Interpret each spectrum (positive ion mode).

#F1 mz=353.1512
m/z 237.0660, Int. 100 (C14H9N2O2+)
m/z 219.0541, Int. 69
m/z 307.1395, Int. 38
m/z 307.1105, Int. 33 (C18H15N2O3+)
m/z 171.0345, Int. 13
m/z 238.0684, Int. 10
m/z 151.0291, Int. 10
m/z 191.0552, Int. 10
m/z 215.0229, Int. 8
m/z 96.9960, Int. 7
Annotation: Tentative composition C20H21N2O4+. (p = 0.71). Retention 0.9 min.

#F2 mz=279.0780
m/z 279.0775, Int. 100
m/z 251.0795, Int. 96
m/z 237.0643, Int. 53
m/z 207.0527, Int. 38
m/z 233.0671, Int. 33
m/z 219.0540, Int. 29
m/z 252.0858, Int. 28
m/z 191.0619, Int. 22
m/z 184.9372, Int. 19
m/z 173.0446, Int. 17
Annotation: Tentative composition C16H11N2O3+. This scan alone may not settle the call. Retention 0.9 min.

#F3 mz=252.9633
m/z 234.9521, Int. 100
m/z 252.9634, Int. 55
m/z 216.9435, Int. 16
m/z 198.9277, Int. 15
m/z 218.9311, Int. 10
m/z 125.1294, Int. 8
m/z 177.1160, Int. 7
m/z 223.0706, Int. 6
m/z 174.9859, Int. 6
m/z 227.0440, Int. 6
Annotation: Reads as inorganic or metal-containing ion. (p = 0.80). Retention 0.9 min.

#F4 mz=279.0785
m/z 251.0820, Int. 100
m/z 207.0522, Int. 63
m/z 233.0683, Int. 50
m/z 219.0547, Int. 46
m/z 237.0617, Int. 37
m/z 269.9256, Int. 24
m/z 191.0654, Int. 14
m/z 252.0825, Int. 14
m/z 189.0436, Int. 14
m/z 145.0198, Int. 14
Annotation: Tentative composition C16H11N2O3+. This scan alone may not settle the call. Retention 0.9 min.

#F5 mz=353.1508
m/z 237.0640, Int. 100 (C14H9N2O2+)
m/z 219.0531, Int. 81
m/z 307.1465, Int. 41 (C19H19N2O2+)
m/z 307.1071, Int. 34 (C18H15N2O3+)
m/z 353.1541, Int. 21 (C20H21N2O4+ (precursor))
m/z 173.0533, Int. 18
m/z 191.0640, Int. 16
m/z 171.0431, Int. 14 (C11H7O2+)
m/z 115.0061, Int. 13
m/z 156.9759, Int. 13
Annotation: Ion C20H21N2O4+, likely [M+H]+ of C20H20N2O4; structure open. This scan alone may not settle the call. (p = 0.71). Retention 0.9 min.

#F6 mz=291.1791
m/z 157.0838, Int. 100 (C6H14NaO3+)
m/z 159.0887, Int. 7
m/z 158.0864, Int. 6
m/z 273.9199, Int. 6
m/z 192.9541, Int. 5
m/z 204.0008, Int. 5
m/z 251.8745, Int. 4
Annotation: Tentative composition C12H28NaO6+. (p = 0.89). Retention 0.9 min.

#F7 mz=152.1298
m/z 135.1027, Int. 100 (C6H15O3+)
m/z 134.9874, Int. 15
m/z 125.0026, Int. 9
m/z 111.0775, Int. 8
m/z 117.0907, Int. 8 (C6H13O2+)
m/z 112.0551, Int. 6
m/z 120.0407, Int. 4
Annotation: Ion C6H18NO3+, likely [M+NH4]+ of C6H14O3; structure open. This scan alone may not settle the call. (p = 0.86). Retention 1.0 min.
Ranked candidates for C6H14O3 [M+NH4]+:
  2-(2-Ethoxyethoxy)ethanol, CCOCCOCCO: 0.22
  1,1'-oxydi-2-propanol, CC(O)COCC(C)O: 0.05
  3-(3-hydroxypropoxy)propan-1-ol, OCCCOCCCO: 0.04
  other: 0.69

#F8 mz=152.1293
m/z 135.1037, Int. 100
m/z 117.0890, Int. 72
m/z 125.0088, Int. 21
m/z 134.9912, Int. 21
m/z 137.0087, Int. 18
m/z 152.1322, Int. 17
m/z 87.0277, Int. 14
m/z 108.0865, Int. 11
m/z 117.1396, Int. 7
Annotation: The ion is C6H18NO3+. This scan alone may not settle the call. Retention 1.0 min.

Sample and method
Organism: Homo sapiens
Mass spectrometer: maXis
Method: C18 reverse phase, ESI positive, maXis
Clinical group: healthy
Extract: ethanol-water 1:1
Material: facial skin swab
Data set: Shiseido skin samples
